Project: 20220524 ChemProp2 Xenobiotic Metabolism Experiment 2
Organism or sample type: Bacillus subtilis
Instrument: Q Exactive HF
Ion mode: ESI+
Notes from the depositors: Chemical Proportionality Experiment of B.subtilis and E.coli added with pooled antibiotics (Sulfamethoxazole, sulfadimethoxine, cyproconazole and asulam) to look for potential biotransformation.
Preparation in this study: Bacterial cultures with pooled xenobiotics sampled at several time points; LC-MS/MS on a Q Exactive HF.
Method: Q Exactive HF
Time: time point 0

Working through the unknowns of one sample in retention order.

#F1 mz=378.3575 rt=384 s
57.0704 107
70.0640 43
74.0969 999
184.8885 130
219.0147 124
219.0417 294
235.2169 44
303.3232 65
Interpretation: Fragments with one fitting formula: 74.0969 C4H12N+, 57.0704 C4H9+. No formula scored well. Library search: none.

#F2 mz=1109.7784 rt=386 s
84.0447 186 C4H6NO+
86.0968 999 C5H12N+
102.0555 133 C4H8NO2+
130.0501 49 C5H8NO3+
132.1016 44 C6H14NO2+
154.1591 55 C10H20N+
170.1169 42 C9H16NO2+
183.1127 53 C9H15N2O2+
185.1649 72 C10H21N2O+
199.1801 241 C11H23N2O+
201.1232 176 C9H17N2O3+
213.1588 43
219.8251 79
219.8525 62
227.1752 213 C12H23N2O2+
229.1182 81 C10H17N2O4+
240.2316 65 C15H30NO+
245.1851 69
283.1995 44 C11H23N8O+
296.1958 46
328.1858 133 C13H24N6O4+•
342.2014 76
352.2480 145 C20H34NO4+
360.2118 42
370.2584 195 C20H36NO5+
441.2720 122
465.3296 81
483.3396 124
554.3520 56
596.4230 78
685.4478 147
1036.6802 57
Interpretation: Likely formula C57H101N7O13 ([M+NH4]+, ion C57H105N8O13+). Class: Peptidomimetics. Estimated probability 0.88.

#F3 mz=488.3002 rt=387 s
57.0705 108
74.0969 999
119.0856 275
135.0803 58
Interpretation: Formula candidates: C28H42NO6+ (81% of fragment height). Assuming C28H42NO6+: main product ions: 135.0803 C9H11O+, 119.0856 C9H11+, 74.0969 C4H12N+, 57.0705 C4H9+. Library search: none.

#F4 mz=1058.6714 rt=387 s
156.0276 7
164.0688 8
267.1676 22 C12H24N2NaO3+
303.3395 12
320.2299 122 C13H30N5O4+
347.2409 14
348.2262 11 C17H31N3NaO3+
350.1685 7 C15H25N3NaO5+
365.2523 54 C17H34N4NaO3+
366.2359 26
368.1789 18
374.2296 31
375.2725 21
391.2675 173
459.3183 14
463.2526 70
481.2626 133
572.4038 28
594.3470 80
599.4163 7
618.4061 15
671.4713 72
698.4877 7 C42H65N3NaO4+
707.4308 80
716.4872 19 C43H67NNaO6+
717.4768 13
726.5128 8
742.5065 114
814.4924 75
832.5059 71
945.5850 83
986.6849 13
1058.6704 999 C53H93N7NaO13+ (precursor)
Interpretation: Likely formula C53H93N7O13 ([M+Na]+, ion C53H93N7NaO13+). Class: Peptidomimetics. Estimated probability 0.99.
Structure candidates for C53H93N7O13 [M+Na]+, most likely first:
  0.30 Surfactin C, CC(C)CCCCCCCCCC1CC(O)=NC(CCC(=O)O)C(O)=NC(CC(C)C)C(O)=NC(CC(C)C)C(O)=NC(C(C)C)C(O)=NC(CC(=O)O)C(O)=NC(CC(C)C)C(O)=NC(CC(C)C)C(=O)O1
  0.10 CC(C)CCCCCCCCCCC1OC(=O)C(CC(C)C)NC(=O)C(CC(C)C)NC(=O)C(CC(=O)O)NC(=O)C(C(C)C)NC(=O)C(CC(C)C)NC(=O)C(CC(C)C)NC(=O)C(CCC(=O)O)NC1=O
  0.10 CCCCCCCCCCCCC1CC(=O)NC(CCC(=O)O)C(=O)NC(CC(C)C)C(=O)NC(CC(C)C)C(=O)NC(C(C)C)C(=O)NC(CC(=O)O)C(=O)NC(CC(C)C)C(=O)NC(CC(C)C)C(=O)O1
  0.06 CCC(C)CCCCCCCCC1CC(O)=NC(CCC(=O)O)C(O)=NC(CC(C)C)C(O)=NC(CC(C)C)C(O)=NC(C(C)C)C(O)=NC(CC(=O)O)C(O)=NC(CC(C)C)C(O)=NC(CC(C)C)C(=O)O1
  0.06 CCC(C)CCCCCCCCC1CC(=O)NC(CCC(=O)O)C(=O)NC(CC(C)C)C(=O)NC(CC(C)C)C(=O)NC(C(C)C)C(=O)NC(CC(=O)O)C(=O)NC(CC(C)C)C(=O)NC(C(C)CC)C(=O)O1
  0.38 not listed

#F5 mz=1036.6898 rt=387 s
72.0813 120 C4H10N+
84.0448 181 C4H6NO+
86.0968 999 C5H12N+
102.0552 148 C4H8NO2+
130.0497 54 C5H8NO3+
154.1590 47 C10H20N+
170.1173 40 C9H16NO2+
183.1125 55 C9H15N2O2+
185.1649 66 C10H21N2O+
199.1802 235 C11H23N2O+
201.1231 158 C9H17N2O3+
227.1749 227 C12H23N2O2+
229.1180 89 C10H17N2O4+
240.2314 52 C15H30NO+
245.1861 48 C12H25N2O3+
283.2014 42 C15H27N2O3+
328.1863 104 C15H26N3O5+
342.2018 71 C16H28N3O5+
352.2479 157 C20H34NO4+
370.2579 168
395.2614 47 C15H35N6O6+
441.2706 119
465.3313 74
483.3423 109 C26H47N2O6+
596.4254 45
685.4485 62
Interpretation: Likely formula C53H93N7O13 ([M+H]+, ion C53H94N7O13+). Class: Peptidomimetics. Estimated probability 1.00.
Structure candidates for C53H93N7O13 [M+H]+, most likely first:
  0.30 Surfactin C, CC(C)CCCCCCCCCC1CC(O)=NC(CCC(=O)O)C(O)=NC(CC(C)C)C(O)=NC(CC(C)C)C(O)=NC(C(C)C)C(O)=NC(CC(=O)O)C(O)=NC(CC(C)C)C(O)=NC(CC(C)C)C(=O)O1
  0.15 CCCCCCCCCCCCC1CC(=O)NC(CCC(=O)O)C(=O)NC(CC(C)C)C(=O)NC(CC(C)C)C(=O)NC(C(C)C)C(=O)NC(CC(=O)O)C(=O)NC(CC(C)C)C(=O)NC(CC(C)C)C(=O)O1
  0.07 CC(C)CCCCCCCCCCC1OC(=O)C(CC(C)C)NC(=O)C(CC(C)C)NC(=O)C(CC(=O)O)NC(=O)C(C(C)C)NC(=O)C(CC(C)C)NC(=O)C(CC(C)C)NC(=O)C(CCC(=O)O)NC1=O
  0.06 CCC(C)CCCCCCCCC1CC(O)=NC(CCC(=O)O)C(O)=NC(CC(C)C)C(O)=NC(CC(C)C)C(O)=NC(C(C)C)C(O)=NC(CC(=O)O)C(O)=NC(CC(C)C)C(O)=NC(CC(C)C)C(=O)O1
  0.05 CCC(C)CCCCCCCCC1CC(=O)NC(CCC(=O)O)C(=O)NC(CC(C)C)C(=O)NC(CC(C)C)C(=O)NC(C(C)C)C(=O)NC(CC(=O)O)C(=O)NC(CC(C)C)C(=O)NC(C(C)CC)C(=O)O1
  0.37 not listed

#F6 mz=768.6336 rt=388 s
60.0814 67 C3H10N+
73.0289 68 C3H5O2+
86.0969 64 C5H12N+
104.1072 999 C5H14NO+
132.1019 244 C6H14NO2+
178.1078 42 C7H16NO4+
768.6340 484 C45H86NO8+ (precursor)
Interpretation: Ion formula probably C45H86NO8+.

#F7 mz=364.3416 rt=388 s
57.0705 108 C4H9+
74.0970 999
89.0598 50
90.9768 94
222.1442 125
Interpretation: Ion formula probably C20H46NO4+. This ion alone may not settle the call. Estimated probability 0.83.

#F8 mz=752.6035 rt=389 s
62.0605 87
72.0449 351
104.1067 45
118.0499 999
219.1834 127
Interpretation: Formula candidates: C44H82NO8+ (74% of fragment height). The first would be C44H81NO8 as [M+H]+. Assuming C44H82NO8+: peaks explained: 118.0499 C4H8NO3+, 104.1067 C5H14NO+, 72.0449 C3H6NO+, 62.0605 C2H8NO+. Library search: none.

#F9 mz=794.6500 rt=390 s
60.0813 85 C3H10N+
73.0289 69 C3H5O2+
86.0968 62 C5H12N+
104.1072 999 C5H14NO+
132.1017 228 C6H14NO2+
794.6494 487 C47H88NO8+ (precursor)
Interpretation: Ion formula probably C47H88NO8+. Estimated probability 0.67.

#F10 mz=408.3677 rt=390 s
57.0706 147 C4H9+
74.0970 999
89.0600 153
92.0967 58
187.0707 63
303.3238 138
Interpretation: Ion formula probably C22H50NO5+. The call may need more than this one scan. Estimated probability 0.77.

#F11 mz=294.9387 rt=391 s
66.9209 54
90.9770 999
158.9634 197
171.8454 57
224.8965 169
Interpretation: Reads as inorganic or metal-containing ion. Estimated probability 0.65.

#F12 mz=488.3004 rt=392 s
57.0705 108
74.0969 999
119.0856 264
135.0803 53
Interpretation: Formula candidates: C28H42NO6+ (71% of fragment height). Assuming C28H42NO6+: main product ions: 135.0803 C9H11O+, 119.0856 C9H11+, 74.0969 C4H12N+, 57.0705 C4H9+. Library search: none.

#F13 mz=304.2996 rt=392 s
57.0704 52 C4H9+
71.0861 47 C5H11+
80.0500 421 C5H6N+
85.1012 23 C6H13+
91.0546 24 C7H7+
91.0900 19
137.1593 22
197.0397 19
304.2994 999 C21H38N+ (precursor)
Interpretation: [M]+ of C21H38N; a weak lead is Benzododecinium, CCCCCCCCCCCC[N+](C)(C)Cc1ccccc1 or something close to it. Estimated probability 0.65.
Structure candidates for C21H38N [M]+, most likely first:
  0.65 Benzododecinium, CCCCCCCCCCCC[N+](C)(C)Cc1ccccc1
  0.06 Cetylpyridinium, CCCCCCCCCCCCCCCC[n+]1ccccc1
  0.29 not listed

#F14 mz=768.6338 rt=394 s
60.0814 97 C3H10N+
73.0289 67 C3H5O2+
74.0968 47 C4H12N+
86.0967 57 C5H12N+
104.1072 999 C5H14NO+
132.1019 227 C6H14NO2+
768.6326 483 C45H86NO8+ (precursor)
Interpretation: Ion formula probably C45H86NO8+.

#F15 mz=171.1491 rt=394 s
53.9305 46
54.0019 53
55.0549 115 C4H7+
72.0449 950 C3H6NO+
83.0858 291 C6H11+
89.0713 999 C3H9N2O+
100.1123 77 C6H14N+
171.1492 810 C9H19N2O+ (precursor)
Interpretation: Likely formula C9H18N2O ([M+H]+, ion C9H19N2O+). Estimated probability 0.90.
Structure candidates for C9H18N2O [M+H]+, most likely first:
  0.28 3-Cyclohexyl-1,1-dimethylurea, CN(C)C(=O)NC1CCCCC1
  0.72 not listed

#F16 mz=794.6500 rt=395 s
60.0813 84 C3H10N+
73.0289 60 C3H5O2+
86.0968 63 C5H12N+
104.1072 999 C5H14NO+
132.1018 232 C6H14NO2+
794.6495 447 C47H88NO8+ (precursor)
Interpretation: Ion formula probably C47H88NO8+. Estimated probability 0.67.
